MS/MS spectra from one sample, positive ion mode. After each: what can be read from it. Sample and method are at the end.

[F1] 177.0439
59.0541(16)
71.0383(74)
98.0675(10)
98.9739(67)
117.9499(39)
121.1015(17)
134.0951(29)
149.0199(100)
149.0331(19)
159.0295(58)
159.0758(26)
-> Not annotated. Eluted at 20 s.

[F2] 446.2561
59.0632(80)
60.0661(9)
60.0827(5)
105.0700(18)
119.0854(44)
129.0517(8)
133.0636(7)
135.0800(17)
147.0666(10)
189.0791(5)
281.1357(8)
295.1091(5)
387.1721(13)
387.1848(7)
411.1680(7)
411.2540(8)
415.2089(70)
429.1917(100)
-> Low-mass fragments fit 119.0854 C9H11+, 105.0700 C8H9+. Eluted at 34 s.

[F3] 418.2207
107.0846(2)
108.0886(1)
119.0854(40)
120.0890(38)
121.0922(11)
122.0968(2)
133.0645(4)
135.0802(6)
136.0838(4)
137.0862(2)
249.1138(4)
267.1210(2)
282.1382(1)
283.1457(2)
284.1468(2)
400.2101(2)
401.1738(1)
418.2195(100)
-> Low-mass fragments fit 135.0802 C9H11O+, 119.0854 C9H11+. Eluted at 47 s.

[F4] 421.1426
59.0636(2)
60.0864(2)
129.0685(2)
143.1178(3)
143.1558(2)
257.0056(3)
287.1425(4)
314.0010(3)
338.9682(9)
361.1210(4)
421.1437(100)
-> Mass differences fit C2H4O2 to 361.1210. Low-mass fragments fit 143.1178 C7H15N2O+. Eluted at 61 s.

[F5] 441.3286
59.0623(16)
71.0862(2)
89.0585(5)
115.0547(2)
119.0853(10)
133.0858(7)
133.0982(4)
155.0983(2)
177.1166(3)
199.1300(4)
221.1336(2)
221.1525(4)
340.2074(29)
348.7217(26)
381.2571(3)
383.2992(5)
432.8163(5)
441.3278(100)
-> Low-mass fragments fit 133.0858 C6H13O3+, 119.0853 C9H11+, 115.0547 C9H7+, 71.0862 C5H11+. Commonly read as 133.0858 (polyethylene glycol unit), though other structures fit. Eluted at 84 s.

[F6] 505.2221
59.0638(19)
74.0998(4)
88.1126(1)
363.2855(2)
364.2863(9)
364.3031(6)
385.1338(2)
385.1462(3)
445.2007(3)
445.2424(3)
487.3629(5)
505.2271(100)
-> Mass differences fit C2H4O2 to 445.2007. Low-mass fragments fit 88.1126 C5H14N+. Eluted at 87 s.

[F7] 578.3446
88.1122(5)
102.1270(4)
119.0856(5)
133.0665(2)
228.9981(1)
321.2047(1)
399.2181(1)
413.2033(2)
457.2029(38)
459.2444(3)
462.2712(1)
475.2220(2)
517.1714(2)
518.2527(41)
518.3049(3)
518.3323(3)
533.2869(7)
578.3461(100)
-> Mass differences fit C2H7N to 533.2869. Low-mass fragments fit 119.0856 C9H11+, 102.1270 C6H16N+, 88.1122 C5H14N+. Eluted at 103 s.

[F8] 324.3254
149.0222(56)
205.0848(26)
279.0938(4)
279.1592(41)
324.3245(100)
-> Best ion formula, uncertain: C21H42NO+. This ion alone may not settle the call. Eluted at 243 s.

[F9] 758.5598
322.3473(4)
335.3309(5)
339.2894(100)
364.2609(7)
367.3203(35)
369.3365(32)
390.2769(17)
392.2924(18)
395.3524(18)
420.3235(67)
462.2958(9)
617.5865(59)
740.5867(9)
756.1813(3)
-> Tentative formulas, best first: C42H82NO6P2+ 0.37. Eluted at 499 s.

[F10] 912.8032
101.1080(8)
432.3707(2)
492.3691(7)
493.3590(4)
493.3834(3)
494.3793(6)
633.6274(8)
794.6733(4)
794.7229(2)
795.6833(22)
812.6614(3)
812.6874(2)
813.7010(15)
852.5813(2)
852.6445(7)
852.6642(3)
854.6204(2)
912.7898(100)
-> Best ion formula, uncertain: C58H106NO6+. Eluted at 505 s.

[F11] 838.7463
521.4530(12) [C33H61O4+]
523.4717(7) [C33H63O4+]
547.4702(50)
549.4863(100) [C35H65O4+]
551.5077(6)
565.4797(16) [C35H65O5+]
575.5024(16)
579.5399(5)
655.6185(12) [C41H83O5+]
689.6425(12) [C45H85O4+]
779.5509(9)
779.6022(9)
779.6273(10)
803.6721(5)
803.7071(29) [C51H95O6+ (loss of H2O + NH3)]
820.7088(7)
821.6787(4)
821.7166(30) [C51H97O7+ (loss of NH3)]
-> C51H100NO7+; most likely C51H96O7 as [M+NH4]+. No structure assigned. Likely class: Glycerolipids. Eluted at 539 s.

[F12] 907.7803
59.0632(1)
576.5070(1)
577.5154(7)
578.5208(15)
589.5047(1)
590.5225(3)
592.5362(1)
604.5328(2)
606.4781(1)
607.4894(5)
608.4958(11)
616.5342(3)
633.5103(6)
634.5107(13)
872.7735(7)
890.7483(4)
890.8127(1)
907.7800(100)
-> Best ion formula, uncertain: C55H104NO8+. The selected precursor is its M+1 isotope peak. Eluted at 572 s.

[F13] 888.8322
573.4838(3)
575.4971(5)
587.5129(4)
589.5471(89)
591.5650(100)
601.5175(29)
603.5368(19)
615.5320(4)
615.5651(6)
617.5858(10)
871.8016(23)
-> Best ion formula, uncertain: C57H110NO5+. This scan alone may not settle the call. Eluted at 663 s.

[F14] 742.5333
269.2318(4)
287.2431(6)
341.2961(7)
601.5128(8) [C37H70NaO4+]
627.5332(100)
707.5106(9)
725.5001(15)
742.5325(74) [C39H78NNaO8P+ (precursor)]
-> Best ion formula, uncertain: C39H78NNaO8P+. This ion alone may not settle the call. Eluted at 669 s.

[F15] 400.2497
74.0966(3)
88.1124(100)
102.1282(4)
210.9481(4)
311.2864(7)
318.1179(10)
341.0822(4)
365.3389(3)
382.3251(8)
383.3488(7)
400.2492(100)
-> Low-mass fragments fit 88.1124 C5H14N+. Tentative formulas, best first: C24H34NO4+ 0.09. Eluted at 751 s.

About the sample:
Sample origin: Mus musculus
Time: 16 weeks of age
Material: sciatic nerve
Treatment: high-fat diet
Strain: C57BL/6
Data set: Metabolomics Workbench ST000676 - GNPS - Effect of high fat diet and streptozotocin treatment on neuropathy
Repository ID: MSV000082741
